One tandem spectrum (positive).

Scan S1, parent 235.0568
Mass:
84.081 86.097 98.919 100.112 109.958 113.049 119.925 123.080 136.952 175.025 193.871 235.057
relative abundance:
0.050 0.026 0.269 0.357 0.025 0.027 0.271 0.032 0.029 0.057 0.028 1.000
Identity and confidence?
Not annotated. Observed at 0.2 min.

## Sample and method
Species: Mus musculus
Instrument: Q Exactive
Preparation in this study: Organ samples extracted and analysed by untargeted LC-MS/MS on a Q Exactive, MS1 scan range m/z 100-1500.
Sex: female
Material: lung
Data set: ABX 3D Mouse Plates 22-28
